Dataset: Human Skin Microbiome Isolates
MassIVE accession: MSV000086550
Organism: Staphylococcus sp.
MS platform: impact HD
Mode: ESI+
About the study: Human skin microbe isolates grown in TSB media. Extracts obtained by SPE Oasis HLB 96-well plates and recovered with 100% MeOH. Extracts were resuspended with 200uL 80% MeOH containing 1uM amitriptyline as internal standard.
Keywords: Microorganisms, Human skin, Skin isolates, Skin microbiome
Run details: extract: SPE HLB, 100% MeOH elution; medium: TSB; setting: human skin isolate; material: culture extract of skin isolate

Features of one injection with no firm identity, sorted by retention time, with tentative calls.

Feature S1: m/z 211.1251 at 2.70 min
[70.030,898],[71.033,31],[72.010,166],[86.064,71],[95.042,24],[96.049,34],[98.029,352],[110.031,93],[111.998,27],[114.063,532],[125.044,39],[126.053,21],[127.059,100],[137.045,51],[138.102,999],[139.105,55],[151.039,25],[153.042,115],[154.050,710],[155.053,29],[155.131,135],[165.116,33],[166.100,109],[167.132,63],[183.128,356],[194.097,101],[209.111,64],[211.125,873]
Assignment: No confident match or formula.

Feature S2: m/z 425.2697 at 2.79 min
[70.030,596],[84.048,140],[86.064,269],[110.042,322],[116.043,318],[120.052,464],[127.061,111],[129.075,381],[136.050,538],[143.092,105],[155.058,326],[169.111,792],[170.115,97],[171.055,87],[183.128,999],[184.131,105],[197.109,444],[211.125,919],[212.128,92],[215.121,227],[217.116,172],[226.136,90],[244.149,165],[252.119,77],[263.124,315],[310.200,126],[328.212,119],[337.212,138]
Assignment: By mass alone: 143.092 C5H11N4O+.

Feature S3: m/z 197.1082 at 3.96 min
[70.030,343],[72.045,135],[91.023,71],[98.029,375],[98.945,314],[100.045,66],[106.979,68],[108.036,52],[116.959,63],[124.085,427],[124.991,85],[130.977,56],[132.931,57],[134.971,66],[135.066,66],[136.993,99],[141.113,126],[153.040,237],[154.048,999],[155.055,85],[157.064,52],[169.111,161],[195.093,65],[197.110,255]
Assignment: Not annotated.

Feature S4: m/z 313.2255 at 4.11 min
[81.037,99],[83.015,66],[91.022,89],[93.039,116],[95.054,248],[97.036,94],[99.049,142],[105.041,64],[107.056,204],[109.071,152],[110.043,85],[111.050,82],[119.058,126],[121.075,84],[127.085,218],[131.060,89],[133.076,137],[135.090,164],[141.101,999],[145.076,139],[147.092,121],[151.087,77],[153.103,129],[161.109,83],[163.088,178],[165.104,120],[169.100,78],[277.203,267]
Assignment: Mass differences fit 2 H2O to 277.203. By mass alone: 151.087 C8H11N2O+, 147.092 C9H11N2+, 133.076 C8H9N2+.

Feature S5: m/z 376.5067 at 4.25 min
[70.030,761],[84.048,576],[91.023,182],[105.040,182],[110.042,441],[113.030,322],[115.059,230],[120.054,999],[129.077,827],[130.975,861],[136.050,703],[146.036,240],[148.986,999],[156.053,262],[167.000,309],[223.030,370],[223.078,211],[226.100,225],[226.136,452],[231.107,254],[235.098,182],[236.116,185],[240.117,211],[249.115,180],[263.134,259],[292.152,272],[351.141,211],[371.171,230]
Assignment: Reads as inorganic or metal-containing ion. This scan alone may not settle the call.

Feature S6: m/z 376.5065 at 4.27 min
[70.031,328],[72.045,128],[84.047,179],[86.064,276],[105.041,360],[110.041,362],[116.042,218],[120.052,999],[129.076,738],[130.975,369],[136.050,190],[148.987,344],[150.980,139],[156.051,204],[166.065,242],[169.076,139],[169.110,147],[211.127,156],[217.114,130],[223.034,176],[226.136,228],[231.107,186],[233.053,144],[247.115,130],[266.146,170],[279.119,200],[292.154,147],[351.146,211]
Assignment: Reads as inorganic or metal-containing ion. This scan alone may not settle the call.

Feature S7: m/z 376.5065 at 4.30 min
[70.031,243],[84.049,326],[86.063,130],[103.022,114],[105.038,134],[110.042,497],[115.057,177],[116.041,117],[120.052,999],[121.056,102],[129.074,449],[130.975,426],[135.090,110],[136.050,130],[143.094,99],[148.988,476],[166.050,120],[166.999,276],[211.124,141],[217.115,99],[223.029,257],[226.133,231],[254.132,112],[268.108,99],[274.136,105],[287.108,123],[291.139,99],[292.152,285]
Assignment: Reads as inorganic or metal-containing ion. This scan alone may not settle the call.

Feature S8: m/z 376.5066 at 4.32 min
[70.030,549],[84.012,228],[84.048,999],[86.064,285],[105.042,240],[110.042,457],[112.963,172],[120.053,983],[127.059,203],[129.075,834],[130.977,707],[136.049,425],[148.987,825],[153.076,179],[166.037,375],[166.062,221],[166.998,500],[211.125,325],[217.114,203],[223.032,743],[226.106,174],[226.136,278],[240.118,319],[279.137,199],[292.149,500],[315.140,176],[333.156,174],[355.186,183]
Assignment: Reads as inorganic or metal-containing ion. This scan alone may not settle the call.

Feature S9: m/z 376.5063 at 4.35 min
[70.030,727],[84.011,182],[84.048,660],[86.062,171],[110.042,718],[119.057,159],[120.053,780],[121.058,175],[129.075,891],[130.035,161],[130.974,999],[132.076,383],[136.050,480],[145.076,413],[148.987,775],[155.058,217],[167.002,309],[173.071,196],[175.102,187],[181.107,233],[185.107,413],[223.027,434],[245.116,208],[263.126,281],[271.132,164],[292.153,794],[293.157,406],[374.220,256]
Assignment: Reads as inorganic or metal-containing ion. This scan alone may not settle the call.

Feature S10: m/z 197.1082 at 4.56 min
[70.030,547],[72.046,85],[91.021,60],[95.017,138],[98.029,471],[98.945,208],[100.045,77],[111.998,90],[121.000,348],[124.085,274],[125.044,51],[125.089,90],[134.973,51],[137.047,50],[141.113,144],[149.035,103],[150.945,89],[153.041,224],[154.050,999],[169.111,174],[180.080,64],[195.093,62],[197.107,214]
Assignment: Unknown.

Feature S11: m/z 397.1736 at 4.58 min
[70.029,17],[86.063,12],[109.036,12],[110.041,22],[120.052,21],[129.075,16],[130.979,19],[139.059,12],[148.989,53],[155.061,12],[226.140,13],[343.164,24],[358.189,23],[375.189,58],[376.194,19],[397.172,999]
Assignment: Ion formula probably C20H26N2NaO5+. This scan alone may not settle the call.

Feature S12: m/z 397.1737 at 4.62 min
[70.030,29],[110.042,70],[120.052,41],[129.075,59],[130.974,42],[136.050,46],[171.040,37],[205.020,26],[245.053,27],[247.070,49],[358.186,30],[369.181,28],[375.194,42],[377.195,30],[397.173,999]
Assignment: Ion formula probably C20H26N2NaO5+. This scan alone may not settle the call.

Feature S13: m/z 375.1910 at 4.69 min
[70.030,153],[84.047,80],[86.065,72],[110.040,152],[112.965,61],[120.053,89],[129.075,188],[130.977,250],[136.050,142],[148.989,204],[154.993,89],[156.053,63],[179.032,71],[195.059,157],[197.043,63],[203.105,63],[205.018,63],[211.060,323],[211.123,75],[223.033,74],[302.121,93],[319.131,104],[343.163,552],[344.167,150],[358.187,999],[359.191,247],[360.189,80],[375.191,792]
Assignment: Ion formula probably C20H27N2O5+. Another ion of the same compound would help confirm this.

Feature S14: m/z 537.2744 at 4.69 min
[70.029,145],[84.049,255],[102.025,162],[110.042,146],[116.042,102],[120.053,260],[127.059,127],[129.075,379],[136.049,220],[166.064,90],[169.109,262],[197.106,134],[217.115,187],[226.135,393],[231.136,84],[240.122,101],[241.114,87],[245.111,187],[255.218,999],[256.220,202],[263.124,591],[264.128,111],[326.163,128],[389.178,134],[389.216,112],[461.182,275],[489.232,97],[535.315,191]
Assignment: Not annotated.

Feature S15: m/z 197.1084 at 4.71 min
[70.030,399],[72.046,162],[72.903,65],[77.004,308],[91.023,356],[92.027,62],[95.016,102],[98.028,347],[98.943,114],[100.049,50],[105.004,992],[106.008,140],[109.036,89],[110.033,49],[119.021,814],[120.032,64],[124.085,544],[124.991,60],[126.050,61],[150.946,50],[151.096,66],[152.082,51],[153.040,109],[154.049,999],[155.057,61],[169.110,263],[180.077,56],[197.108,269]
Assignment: No annotation.

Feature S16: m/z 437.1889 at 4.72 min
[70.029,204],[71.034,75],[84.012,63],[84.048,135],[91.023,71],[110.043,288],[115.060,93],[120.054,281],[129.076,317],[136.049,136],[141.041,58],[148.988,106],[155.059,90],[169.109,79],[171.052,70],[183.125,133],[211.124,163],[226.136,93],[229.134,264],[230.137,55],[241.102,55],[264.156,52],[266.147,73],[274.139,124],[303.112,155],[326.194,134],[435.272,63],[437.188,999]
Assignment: By mass alone: 169.109 C7H13N4O+, 70.029 C3H4NO+.

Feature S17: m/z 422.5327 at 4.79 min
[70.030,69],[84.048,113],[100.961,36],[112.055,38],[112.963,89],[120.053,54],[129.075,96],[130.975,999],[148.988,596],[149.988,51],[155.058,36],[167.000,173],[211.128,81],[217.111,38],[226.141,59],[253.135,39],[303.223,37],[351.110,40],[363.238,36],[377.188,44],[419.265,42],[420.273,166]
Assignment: Reads as inorganic or metal-containing ion.

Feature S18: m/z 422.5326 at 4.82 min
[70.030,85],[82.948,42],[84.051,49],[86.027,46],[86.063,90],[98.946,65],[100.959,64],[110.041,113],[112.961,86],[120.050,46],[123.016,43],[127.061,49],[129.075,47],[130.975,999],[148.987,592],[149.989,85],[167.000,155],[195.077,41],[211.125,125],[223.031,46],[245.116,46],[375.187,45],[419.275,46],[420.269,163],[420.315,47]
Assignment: Reads as inorganic or metal-containing ion.

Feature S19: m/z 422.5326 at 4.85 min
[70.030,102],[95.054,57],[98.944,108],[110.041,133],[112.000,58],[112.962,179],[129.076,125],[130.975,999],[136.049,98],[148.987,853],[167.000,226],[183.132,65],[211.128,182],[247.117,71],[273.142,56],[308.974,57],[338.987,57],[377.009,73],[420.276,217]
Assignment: Reads as inorganic or metal-containing ion.
